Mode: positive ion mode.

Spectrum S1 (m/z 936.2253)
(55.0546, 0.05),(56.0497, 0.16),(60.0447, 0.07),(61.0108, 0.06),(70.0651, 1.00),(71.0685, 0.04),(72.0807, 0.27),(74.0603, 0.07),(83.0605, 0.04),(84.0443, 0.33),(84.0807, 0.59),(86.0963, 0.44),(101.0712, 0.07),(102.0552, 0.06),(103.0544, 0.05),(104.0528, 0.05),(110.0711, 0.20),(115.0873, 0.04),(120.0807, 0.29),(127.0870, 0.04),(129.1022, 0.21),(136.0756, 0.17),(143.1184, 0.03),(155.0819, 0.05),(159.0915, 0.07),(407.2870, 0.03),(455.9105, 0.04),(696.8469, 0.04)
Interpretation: Low-mass fragments fit 86.0963 C5H12N+, 84.0807 C5H10N+, 70.0651 C4H8N+. Often a marker: 86.0963 (leucine or isoleucine immonium), 84.0807 (lysine or pipecolate immonium), 70.0651 (proline immonium); isomers are possible. Eluted at 5.4 min.

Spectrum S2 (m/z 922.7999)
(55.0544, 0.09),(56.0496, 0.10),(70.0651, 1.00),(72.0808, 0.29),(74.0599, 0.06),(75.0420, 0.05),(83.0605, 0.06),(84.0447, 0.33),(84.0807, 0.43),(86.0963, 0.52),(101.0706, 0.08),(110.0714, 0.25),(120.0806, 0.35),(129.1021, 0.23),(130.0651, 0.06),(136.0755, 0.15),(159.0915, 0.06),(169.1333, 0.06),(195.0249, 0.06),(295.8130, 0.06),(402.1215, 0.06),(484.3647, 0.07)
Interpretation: Low-mass fragments fit 86.0963 C5H12N+, 84.0807 C5H10N+, 70.0651 C4H8N+. Often a marker: 86.0963 (leucine or isoleucine immonium), 84.0807 (lysine or pipecolate immonium), 70.0651 (proline immonium); isomers are possible. Eluted at 5.4 min.

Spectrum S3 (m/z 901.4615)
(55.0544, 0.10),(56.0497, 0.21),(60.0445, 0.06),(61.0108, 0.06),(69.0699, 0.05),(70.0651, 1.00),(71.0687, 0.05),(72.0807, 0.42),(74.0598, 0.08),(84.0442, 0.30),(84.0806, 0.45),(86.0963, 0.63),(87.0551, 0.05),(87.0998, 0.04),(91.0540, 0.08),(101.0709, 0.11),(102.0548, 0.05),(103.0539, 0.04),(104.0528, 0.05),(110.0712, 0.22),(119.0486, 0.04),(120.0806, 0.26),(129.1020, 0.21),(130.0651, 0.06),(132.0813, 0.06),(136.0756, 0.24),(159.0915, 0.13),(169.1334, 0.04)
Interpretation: Low-mass fragments fit 86.0963 C5H12N+, 84.0806 C5H10N+, 70.0651 C4H8N+. Often a marker: 86.0963 (leucine or isoleucine immonium), 84.0806 (lysine or pipecolate immonium), 70.0651 (proline immonium); isomers are possible. Eluted at 5.4 min.

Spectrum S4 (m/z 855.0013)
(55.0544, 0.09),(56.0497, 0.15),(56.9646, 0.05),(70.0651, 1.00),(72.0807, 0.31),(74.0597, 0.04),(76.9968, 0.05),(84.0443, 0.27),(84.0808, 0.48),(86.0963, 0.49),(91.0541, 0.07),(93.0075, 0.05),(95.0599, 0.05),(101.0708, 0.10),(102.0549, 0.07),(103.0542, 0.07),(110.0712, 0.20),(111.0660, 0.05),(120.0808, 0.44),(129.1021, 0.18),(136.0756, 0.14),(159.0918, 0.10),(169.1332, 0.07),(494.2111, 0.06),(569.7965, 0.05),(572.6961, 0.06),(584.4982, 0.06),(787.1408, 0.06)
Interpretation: Low-mass fragments fit 86.0963 C5H12N+, 84.0808 C5H10N+, 70.0651 C4H8N+. Often a marker: 86.0963 (leucine or isoleucine immonium), 84.0808 (lysine or pipecolate immonium), 70.0651 (proline immonium); isomers are possible. Eluted at 5.4 min.

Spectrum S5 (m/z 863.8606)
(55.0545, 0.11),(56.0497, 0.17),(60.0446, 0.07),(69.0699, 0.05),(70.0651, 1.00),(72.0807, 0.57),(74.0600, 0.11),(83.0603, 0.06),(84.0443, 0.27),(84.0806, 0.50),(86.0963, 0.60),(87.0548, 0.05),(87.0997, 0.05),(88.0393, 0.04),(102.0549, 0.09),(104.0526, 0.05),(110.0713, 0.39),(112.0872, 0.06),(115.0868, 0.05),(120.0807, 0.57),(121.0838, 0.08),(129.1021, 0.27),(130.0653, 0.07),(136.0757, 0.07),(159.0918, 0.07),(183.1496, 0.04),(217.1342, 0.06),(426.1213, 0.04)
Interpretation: Low-mass fragments fit 86.0963 C5H12N+, 72.0807 C4H10N+, 70.0651 C4H8N+. Often a marker: 86.0963 (leucine or isoleucine immonium), 70.0651 (proline immonium); isomers are possible. Eluted at 5.4 min.

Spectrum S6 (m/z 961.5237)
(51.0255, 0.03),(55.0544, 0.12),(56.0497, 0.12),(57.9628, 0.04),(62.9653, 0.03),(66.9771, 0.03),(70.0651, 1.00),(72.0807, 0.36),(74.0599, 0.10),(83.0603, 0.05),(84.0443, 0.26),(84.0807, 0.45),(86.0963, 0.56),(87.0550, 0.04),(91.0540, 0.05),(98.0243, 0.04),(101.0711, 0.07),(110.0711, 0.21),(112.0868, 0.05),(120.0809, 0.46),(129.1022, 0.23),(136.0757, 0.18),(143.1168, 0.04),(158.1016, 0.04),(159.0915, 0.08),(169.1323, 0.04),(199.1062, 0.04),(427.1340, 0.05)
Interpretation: Low-mass fragments fit 86.0963 C5H12N+, 84.0807 C5H10N+, 70.0651 C4H8N+. Often a marker: 86.0963 (leucine or isoleucine immonium), 84.0807 (lysine or pipecolate immonium), 70.0651 (proline immonium); isomers are possible. Eluted at 5.4 min.

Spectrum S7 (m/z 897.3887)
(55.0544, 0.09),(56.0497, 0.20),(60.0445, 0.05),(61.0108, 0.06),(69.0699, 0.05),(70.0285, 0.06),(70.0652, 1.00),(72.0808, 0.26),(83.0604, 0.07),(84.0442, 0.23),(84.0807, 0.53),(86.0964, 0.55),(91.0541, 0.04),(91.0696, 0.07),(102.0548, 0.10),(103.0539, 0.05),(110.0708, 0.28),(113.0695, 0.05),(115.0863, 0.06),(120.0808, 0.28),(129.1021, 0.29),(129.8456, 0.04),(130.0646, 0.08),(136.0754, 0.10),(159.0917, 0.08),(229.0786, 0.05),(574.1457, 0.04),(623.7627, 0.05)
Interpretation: Low-mass fragments fit 86.0964 C5H12N+, 84.0807 C5H10N+, 70.0652 C4H8N+. Often a marker: 86.0964 (leucine or isoleucine immonium), 84.0807 (lysine or pipecolate immonium), 70.0652 (proline immonium); isomers are possible. Eluted at 5.4 min.

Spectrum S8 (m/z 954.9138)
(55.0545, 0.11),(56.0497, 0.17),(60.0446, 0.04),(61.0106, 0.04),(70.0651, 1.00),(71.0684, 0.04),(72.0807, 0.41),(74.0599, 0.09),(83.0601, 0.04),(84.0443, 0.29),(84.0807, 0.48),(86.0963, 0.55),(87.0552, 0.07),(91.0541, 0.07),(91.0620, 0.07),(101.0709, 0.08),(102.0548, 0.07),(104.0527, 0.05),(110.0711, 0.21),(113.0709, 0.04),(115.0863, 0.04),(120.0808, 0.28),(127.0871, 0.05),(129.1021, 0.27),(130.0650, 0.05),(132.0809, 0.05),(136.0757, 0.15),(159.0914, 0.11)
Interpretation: Low-mass fragments fit 86.0963 C5H12N+, 84.0807 C5H10N+, 70.0651 C4H8N+. Often a marker: 86.0963 (leucine or isoleucine immonium), 84.0807 (lysine or pipecolate immonium), 70.0651 (proline immonium); isomers are possible. Eluted at 5.5 min.

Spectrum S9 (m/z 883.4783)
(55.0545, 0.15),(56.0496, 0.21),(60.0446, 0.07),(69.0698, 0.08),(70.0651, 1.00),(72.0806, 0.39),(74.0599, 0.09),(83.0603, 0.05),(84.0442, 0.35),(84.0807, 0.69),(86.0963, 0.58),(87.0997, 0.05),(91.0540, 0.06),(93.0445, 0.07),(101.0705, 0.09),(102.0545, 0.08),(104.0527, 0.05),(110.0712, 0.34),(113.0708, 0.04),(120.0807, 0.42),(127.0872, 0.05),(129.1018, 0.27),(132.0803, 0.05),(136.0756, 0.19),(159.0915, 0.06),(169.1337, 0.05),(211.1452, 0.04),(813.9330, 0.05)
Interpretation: Low-mass fragments fit 86.0963 C5H12N+, 84.0807 C5H10N+, 70.0651 C4H8N+. Often a marker: 86.0963 (leucine or isoleucine immonium), 84.0807 (lysine or pipecolate immonium), 70.0651 (proline immonium); isomers are possible. Eluted at 5.4 min.

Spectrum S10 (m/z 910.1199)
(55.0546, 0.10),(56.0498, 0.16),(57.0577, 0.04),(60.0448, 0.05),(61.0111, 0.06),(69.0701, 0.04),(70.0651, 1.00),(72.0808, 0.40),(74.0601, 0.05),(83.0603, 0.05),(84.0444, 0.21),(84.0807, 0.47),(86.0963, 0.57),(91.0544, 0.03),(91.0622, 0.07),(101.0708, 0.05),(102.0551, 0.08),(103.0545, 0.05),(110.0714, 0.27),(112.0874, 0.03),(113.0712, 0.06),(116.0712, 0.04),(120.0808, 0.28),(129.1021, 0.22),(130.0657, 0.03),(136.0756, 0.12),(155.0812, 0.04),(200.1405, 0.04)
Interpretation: Low-mass fragments fit 86.0963 C5H12N+, 84.0807 C5H10N+, 70.0651 C4H8N+. Often a marker: 86.0963 (leucine or isoleucine immonium), 84.0807 (lysine or pipecolate immonium), 70.0651 (proline immonium); isomers are possible. Eluted at 5.4 min.

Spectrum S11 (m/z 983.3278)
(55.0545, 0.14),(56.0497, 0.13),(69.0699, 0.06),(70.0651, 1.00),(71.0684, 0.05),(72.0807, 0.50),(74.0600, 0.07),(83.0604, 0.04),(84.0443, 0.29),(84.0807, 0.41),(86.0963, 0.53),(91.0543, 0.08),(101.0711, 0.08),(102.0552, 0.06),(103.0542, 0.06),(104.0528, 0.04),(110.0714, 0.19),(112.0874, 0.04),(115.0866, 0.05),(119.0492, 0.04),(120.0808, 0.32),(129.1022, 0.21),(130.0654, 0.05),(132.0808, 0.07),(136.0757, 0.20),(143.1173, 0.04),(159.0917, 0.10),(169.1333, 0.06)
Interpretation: Low-mass fragments fit 86.0963 C5H12N+, 72.0807 C4H10N+, 70.0651 C4H8N+. Often a marker: 86.0963 (leucine or isoleucine immonium), 70.0651 (proline immonium); isomers are possible. Eluted at 5.4 min.

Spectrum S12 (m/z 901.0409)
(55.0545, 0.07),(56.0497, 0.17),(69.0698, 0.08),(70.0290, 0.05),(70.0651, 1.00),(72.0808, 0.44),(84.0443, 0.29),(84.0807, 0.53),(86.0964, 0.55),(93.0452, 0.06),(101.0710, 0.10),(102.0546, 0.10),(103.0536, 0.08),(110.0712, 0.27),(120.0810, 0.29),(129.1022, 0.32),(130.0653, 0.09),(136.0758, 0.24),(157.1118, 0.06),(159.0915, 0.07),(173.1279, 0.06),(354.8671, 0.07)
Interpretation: Low-mass fragments fit 86.0964 C5H12N+, 84.0807 C5H10N+, 70.0651 C4H8N+. Often a marker: 86.0964 (leucine or isoleucine immonium), 84.0807 (lysine or pipecolate immonium), 70.0651 (proline immonium); isomers are possible. Eluted at 5.5 min.

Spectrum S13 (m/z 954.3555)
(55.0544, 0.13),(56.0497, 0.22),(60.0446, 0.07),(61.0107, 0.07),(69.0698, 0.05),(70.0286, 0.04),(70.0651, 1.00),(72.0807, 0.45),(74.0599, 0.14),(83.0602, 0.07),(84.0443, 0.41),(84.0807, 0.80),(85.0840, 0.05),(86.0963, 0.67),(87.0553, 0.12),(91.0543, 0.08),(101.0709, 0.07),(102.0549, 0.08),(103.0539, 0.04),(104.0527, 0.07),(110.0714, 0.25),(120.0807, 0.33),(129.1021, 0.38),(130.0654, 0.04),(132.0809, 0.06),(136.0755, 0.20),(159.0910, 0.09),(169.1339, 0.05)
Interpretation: Low-mass fragments fit 86.0963 C5H12N+, 84.0807 C5H10N+, 70.0651 C4H8N+. Often a marker: 86.0963 (leucine or isoleucine immonium), 84.0807 (lysine or pipecolate immonium), 70.0651 (proline immonium); isomers are possible. Eluted at 5.4 min.

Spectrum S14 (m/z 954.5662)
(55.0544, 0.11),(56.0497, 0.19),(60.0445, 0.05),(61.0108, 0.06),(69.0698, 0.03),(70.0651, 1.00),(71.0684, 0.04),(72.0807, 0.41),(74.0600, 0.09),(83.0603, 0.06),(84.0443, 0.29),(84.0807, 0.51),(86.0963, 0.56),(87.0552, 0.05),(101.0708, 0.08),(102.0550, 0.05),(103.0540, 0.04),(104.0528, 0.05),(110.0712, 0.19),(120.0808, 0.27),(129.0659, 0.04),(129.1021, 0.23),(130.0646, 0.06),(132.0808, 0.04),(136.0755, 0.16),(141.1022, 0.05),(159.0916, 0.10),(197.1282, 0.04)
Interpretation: Low-mass fragments fit 86.0963 C5H12N+, 84.0807 C5H10N+, 70.0651 C4H8N+. Often a marker: 86.0963 (leucine or isoleucine immonium), 84.0807 (lysine or pipecolate immonium), 70.0651 (proline immonium); isomers are possible. Eluted at 5.4 min.

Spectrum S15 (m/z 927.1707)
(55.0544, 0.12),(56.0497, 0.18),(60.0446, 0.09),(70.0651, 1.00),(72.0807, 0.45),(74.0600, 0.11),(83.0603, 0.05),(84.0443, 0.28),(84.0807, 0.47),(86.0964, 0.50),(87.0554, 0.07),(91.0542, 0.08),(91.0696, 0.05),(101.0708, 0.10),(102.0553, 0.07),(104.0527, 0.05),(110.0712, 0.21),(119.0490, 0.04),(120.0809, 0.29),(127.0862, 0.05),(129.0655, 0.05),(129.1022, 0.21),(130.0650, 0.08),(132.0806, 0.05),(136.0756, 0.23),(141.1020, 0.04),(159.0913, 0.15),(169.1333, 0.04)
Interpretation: Low-mass fragments fit 86.0964 C5H12N+, 84.0807 C5H10N+, 70.0651 C4H8N+. Often a marker: 86.0964 (leucine or isoleucine immonium), 84.0807 (lysine or pipecolate immonium), 70.0651 (proline immonium); isomers are possible. Eluted at 5.4 min.

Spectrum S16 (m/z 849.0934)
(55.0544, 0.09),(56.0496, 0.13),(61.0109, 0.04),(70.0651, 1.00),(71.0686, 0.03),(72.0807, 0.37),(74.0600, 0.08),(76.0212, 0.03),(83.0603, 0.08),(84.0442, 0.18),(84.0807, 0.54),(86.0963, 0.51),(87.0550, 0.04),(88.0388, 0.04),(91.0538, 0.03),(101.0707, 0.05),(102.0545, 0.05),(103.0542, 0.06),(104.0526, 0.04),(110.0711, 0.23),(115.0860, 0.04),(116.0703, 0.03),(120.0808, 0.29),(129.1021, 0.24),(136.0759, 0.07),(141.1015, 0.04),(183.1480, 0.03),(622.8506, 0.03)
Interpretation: Low-mass fragments fit 86.0963 C5H12N+, 84.0807 C5H10N+, 70.0651 C4H8N+. Often a marker: 86.0963 (leucine or isoleucine immonium), 84.0807 (lysine or pipecolate immonium), 70.0651 (proline immonium); isomers are possible. Eluted at 5.4 min.

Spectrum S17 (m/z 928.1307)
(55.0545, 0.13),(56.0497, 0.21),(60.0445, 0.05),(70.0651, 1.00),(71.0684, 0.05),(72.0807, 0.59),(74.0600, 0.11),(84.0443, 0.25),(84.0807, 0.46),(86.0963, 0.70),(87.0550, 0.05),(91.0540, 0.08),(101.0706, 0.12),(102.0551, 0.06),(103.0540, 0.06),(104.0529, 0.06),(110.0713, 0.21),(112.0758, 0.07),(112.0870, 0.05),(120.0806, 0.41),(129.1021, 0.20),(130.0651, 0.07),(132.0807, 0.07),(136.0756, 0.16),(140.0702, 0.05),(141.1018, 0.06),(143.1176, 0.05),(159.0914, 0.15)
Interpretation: Low-mass fragments fit 86.0963 C5H12N+, 72.0807 C4H10N+, 70.0651 C4H8N+. Often a marker: 86.0963 (leucine or isoleucine immonium), 70.0651 (proline immonium); isomers are possible. Eluted at 5.4 min.

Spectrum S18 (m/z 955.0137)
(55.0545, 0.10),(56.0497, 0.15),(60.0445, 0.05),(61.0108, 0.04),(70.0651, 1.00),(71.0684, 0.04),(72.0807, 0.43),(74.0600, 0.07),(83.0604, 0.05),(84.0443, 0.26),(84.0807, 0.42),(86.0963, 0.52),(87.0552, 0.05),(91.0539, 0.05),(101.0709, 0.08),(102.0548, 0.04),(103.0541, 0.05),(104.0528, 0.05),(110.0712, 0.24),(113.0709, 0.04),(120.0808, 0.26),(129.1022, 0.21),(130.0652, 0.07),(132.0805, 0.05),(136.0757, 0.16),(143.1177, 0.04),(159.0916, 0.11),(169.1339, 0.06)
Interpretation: Low-mass fragments fit 86.0963 C5H12N+, 72.0807 C4H10N+, 70.0651 C4H8N+. Often a marker: 86.0963 (leucine or isoleucine immonium), 70.0651 (proline immonium); isomers are possible. Eluted at 5.4 min.

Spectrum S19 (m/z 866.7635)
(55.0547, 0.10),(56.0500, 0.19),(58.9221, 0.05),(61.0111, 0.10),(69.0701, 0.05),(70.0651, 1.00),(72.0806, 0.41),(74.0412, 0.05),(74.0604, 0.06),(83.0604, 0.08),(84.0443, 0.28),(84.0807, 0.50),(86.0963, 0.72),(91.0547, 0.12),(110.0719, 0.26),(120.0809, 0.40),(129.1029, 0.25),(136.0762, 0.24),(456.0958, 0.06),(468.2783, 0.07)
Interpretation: Low-mass fragments fit 86.0963 C5H12N+, 84.0807 C5H10N+, 70.0651 C4H8N+. Often a marker: 86.0963 (leucine or isoleucine immonium), 84.0807 (lysine or pipecolate immonium), 70.0651 (proline immonium); isomers are possible. Eluted at 5.4 min.

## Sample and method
Species: Mus musculus
Acquired on: Q Exactive
Study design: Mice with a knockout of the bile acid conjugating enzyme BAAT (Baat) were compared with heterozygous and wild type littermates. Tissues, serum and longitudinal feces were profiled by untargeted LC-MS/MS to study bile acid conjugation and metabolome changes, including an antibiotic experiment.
Sample metadata: extract: 70% methanol; genotype: wild type; material: liver
Project: BAAT knockout mouse metabolome
Tags: Mouse, bile acid, BAAT
